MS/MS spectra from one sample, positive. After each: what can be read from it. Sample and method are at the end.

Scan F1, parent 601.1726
61.977 : 13 | 64.003 : 14 | 88.062 : 18 | 111.064 : 16 | 179.915 : 17 | 201.149 : 18 "C11H21O3+" | 301.997 : 16 | 325.089 : 291 "C13H18NaO8+" | 345.216 : 21 | 353.170 : 17 | 364.269 : 20 | 439.121 : 210 "C18H24NaO11+" | 470.833 : 19 | 550.613 : 19 | 588.568 : 20 | 601.173 : 1000 "C24H34NaO16+ precursor"
Assignment: Ion formula probably C24H34NaO16+. A better scan would help confirm this. Estimated probability 0.70. RT 3.0 min.

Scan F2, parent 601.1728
156.872 : 41 | 213.004 : 45 | 263.043 : 43 | 325.090 : 399 "C13H18NaO8+" | 334.200 : 51 | 334.239 : 183 | 439.121 : 236 "C18H24NaO11+" | 601.172 : 1000 "C24H34NaO16+ precursor"
Assignment: Ion formula probably C24H34NaO16+. A better scan would help confirm this. Estimated probability 0.70. RT 3.1 min.

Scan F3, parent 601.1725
82.893 : 28 | 92.043 : 30 | 107.031 : 31 | 123.861 : 37 | 149.924 : 35 | 215.992 : 32 | 325.088 : 475 "C13H18NaO8+" | 334.217 : 107 | 334.261 : 82 | 337.414 : 38 | 379.129 : 45 | 422.119 : 44 | 439.119 : 293 "C18H24NaO11+" | 601.173 : 1000 "C24H34NaO16+ precursor"
Assignment: Ion formula probably C24H34NaO16+. A better scan would help confirm this. Estimated probability 0.75. RT 3.1 min.

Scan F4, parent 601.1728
103.045 : 27 | 149.032 : 27 | 325.089 : 567 "C13H18NaO8+" | 334.209 : 50 | 334.244 : 78 | 334.298 : 48 | 353.845 : 29 | 439.121 : 312 "C18H24NaO11+" | 601.173 : 1000 "C24H34NaO16+ precursor"
Assignment: Ion formula probably C24H34NaO16+. Estimated probability 0.53. RT 3.1 min.

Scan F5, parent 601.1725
56.049 : 21 | 81.944 : 21 | 82.948 : 31 | 230.268 : 26 | 277.067 : 31 "C12H14NaO6+" | 325.088 : 436 "C13H18NaO8+" | 334.209 : 46 | 334.247 : 93 | 439.119 : 231 | 601.174 : 1000 "C24H34NaO16+ precursor"
Assignment: Ion formula probably C24H34NaO16+. A better scan would help confirm this. Estimated probability 0.69. RT 3.2 min.

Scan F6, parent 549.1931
51.976 : 25 | 82.929 : 33 | 87.915 : 29 | 107.942 : 34 | 334.229 : 112 | 387.140 : 101 "C19H24NaO7+" | 549.193 : 1000 "C25H34NaO12+ precursor"
Assignment: Ion formula probably C25H34NaO12+. A better scan would help confirm this. Estimated probability 0.66. RT 3.3 min.

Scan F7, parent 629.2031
65.075 : 31 | 82.885 : 34 | 181.065 : 38 "C13H9O+" | 299.074 : 46 "C11H16NaO8+" | 353.120 : 505 "C15H22NaO8+" | 467.155 : 195 | 502.654 : 44 | 629.205 : 1000 "C26H38NaO16+ precursor"
Assignment: Ion formula probably C26H38NaO16+. Estimated probability 0.70. RT 3.5 min.

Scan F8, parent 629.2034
58.074 : 26 | 82.942 : 41 | 167.061 : 34 | 179.817 : 33 | 201.078 : 31 | 277.156 : 37 "C18H22NaO+" | 297.258 : 36 | 334.204 : 63 | 334.241 : 80 | 353.119 : 492 "C15H22NaO8+" | 387.786 : 40 | 467.152 : 195 "C20H28NaO11+" | 499.190 : 32 | 537.217 : 38 | 587.338 : 38 | 629.204 : 1000 "C26H38NaO16+ precursor"
Assignment: Ion formula probably C26H38NaO16+. A better scan would help confirm this. Estimated probability 0.69. RT 3.5 min.

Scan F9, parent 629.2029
85.030 : 31 | 334.208 : 77 | 334.248 : 98 | 334.305 : 33 | 353.120 : 508 "C15H22NaO8+" | 378.224 : 41 | 467.151 : 172 "C20H28NaO11+" | 550.219 : 40 | 629.203 : 1000 "C26H38NaO16+ precursor"
Assignment: Ion formula probably C26H38NaO16+. A better scan would help confirm this. Estimated probability 0.69. RT 3.5 min.

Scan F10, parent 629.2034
74.096 : 23 | 178.088 : 23 | 242.293 : 24 | 299.071 : 49 "C20H11O3+" | 353.120 : 488 "C15H22NaO8+" | 467.151 : 203 "C20H28NaO11+" | 562.018 : 26 | 629.204 : 1000 "C26H38NaO16+ precursor"
Assignment: C26H38NaO16+; most likely C26H38O16 as [M+Na]+. No structure assigned. Estimated probability 0.70. RT 3.6 min.

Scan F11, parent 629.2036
299.073 : 47 "C11H16NaO8+" | 305.099 : 23 "C14H18NaO6+" | 353.120 : 522 "C15H22NaO8+" | 467.151 : 178 "C20H28NaO11+" | 629.206 : 1000 "C26H38NaO16+ precursor"
Assignment: C26H38NaO16+; most likely C26H38O16 as [M+Na]+. No structure assigned. Estimated probability 0.70. RT 3.6 min.

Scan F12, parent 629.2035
299.073 : 36 "C11H16NaO8+" | 305.099 : 30 "C14H18NaO6+" | 353.120 : 645 "C15H22NaO8+" | 467.152 : 232 "C20H28NaO11+" | 629.205 : 1000 "C26H38NaO16+ precursor"
Assignment: C26H38NaO16+; most likely C26H38O16 as [M+Na]+. No structure assigned. Estimated probability 0.70. RT 3.6 min.

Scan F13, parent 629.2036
299.073 : 42 "C11H16NaO8+" | 353.120 : 812 "C15H22NaO8+" | 467.151 : 217 "C20H28NaO11+" | 629.205 : 1000 "C26H38NaO16+ precursor"
Assignment: C26H38NaO16+; most likely C26H38O16 as [M+Na]+. No structure assigned. Estimated probability 0.70. RT 3.6 min.

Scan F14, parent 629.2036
167.837 : 16 | 175.036 : 26 "C8H8NaO3+" | 299.073 : 25 "C11H16NaO8+" | 353.120 : 476 "C15H22NaO8+" | 467.151 : 188 "C20H28NaO11+" | 495.175 : 18 | 629.206 : 1000 "C26H38NaO16+ precursor"
Assignment: C26H38NaO16+; most likely C26H38O16 as [M+Na]+. No structure assigned. Estimated probability 0.70. RT 3.7 min.

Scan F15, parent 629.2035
64.071 : 21 | 147.043 : 40 "C9H7O2+" | 299.072 : 40 "C20H11O3+" | 337.819 : 24 | 353.120 : 412 "C15H22NaO8+" | 374.171 : 23 | 467.151 : 202 "C20H28NaO11+" | 629.206 : 1000 "C26H38NaO16+ precursor"
Assignment: Ion formula probably C26H38NaO16+. Estimated probability 0.70. RT 3.7 min.

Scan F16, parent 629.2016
55.008 : 23 | 55.053 : 22 | 59.945 : 24 | 87.937 : 24 | 202.100 : 26 | 299.070 : 75 "C20H11O3+" | 305.098 : 35 "C23H13O+" | 353.119 : 632 "C15H22NaO8+" | 467.152 : 268 "C20H28NaO11+" | 629.204 : 1000 "C26H38NaO16+ precursor"
Assignment: C26H38NaO16+; most likely C26H38O16 as [M+Na]+. No structure assigned. Estimated probability 0.70. RT 3.7 min.

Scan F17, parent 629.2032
299.072 : 29 | 304.052 : 17 | 305.055 : 20 | 305.099 : 25 "C14H18NaO6+" | 334.284 : 15 | 353.120 : 507 "C15H22NaO8+" | 467.154 : 240 "C20H28NaO11+" | 629.204 : 1000 "C26H38NaO16+ precursor"
Assignment: Ion formula probably C26H38NaO16+. Estimated probability 0.70. RT 3.8 min.

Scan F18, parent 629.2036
191.068 : 19 | 299.074 : 36 "C11H16NaO8+" | 305.099 : 22 | 353.120 : 544 "C15H22NaO8+" | 467.152 : 255 "C20H28NaO11+" | 629.204 : 1000 "C26H38NaO16+ precursor"
Assignment: C26H38NaO16+; most likely C26H38O16 as [M+Na]+. No structure assigned. Estimated probability 0.70. RT 3.8 min.

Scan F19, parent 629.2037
299.073 : 43 "C11H16NaO8+" | 305.099 : 29 "C14H18NaO6+" | 353.120 : 569 "C15H22NaO8+" | 467.151 : 268 "C20H28NaO11+" | 629.204 : 1000 "C26H38NaO16+ precursor"
Assignment: C26H38NaO16+; most likely C26H38O16 as [M+Na]+. No structure assigned. Estimated probability 0.70. RT 3.8 min.

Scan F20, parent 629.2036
258.158 : 18 | 299.073 : 68 "C11H16NaO8+" | 305.099 : 34 "C14H18NaO6+" | 353.120 : 505 "C15H22NaO8+" | 449.203 : 19 | 455.342 : 18 | 467.152 : 270 "C20H28NaO11+" | 468.812 : 22 | 478.073 : 25 | 599.502 : 25 | 629.204 : 1000 "C26H38NaO16+ precursor"
Assignment: Ion formula probably C26H38NaO16+. Estimated probability 0.70. RT 3.9 min.

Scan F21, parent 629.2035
299.073 : 59 "C11H16NaO8+" | 305.096 : 28 "C23H13O+" | 353.120 : 550 "C15H22NaO8+" | 467.151 : 263 "C20H28NaO11+" | 629.203 : 1000 "C26H38NaO16+ precursor"
Assignment: C26H38NaO16+; most likely C26H38O16 as [M+Na]+. No structure assigned. Estimated probability 0.70. RT 3.9 min.

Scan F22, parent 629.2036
299.074 : 58 "C11H16NaO8+" | 305.099 : 32 "C14H18NaO6+" | 353.120 : 597 "C15H22NaO8+" | 467.151 : 241 "C20H28NaO11+" | 629.204 : 1000 "C26H38NaO16+ precursor"
Assignment: C26H38NaO16+; most likely C26H38O16 as [M+Na]+. No structure assigned. Estimated probability 0.70. RT 3.9 min.

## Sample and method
Organism or sample type: Thuja occidentalis
MS platform: Orbitrap Fusion
Study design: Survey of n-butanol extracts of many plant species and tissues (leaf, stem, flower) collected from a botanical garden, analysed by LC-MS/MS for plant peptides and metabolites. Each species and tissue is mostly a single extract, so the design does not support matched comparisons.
Material: leaf
Setting: botanical garden, adult live plants
Study: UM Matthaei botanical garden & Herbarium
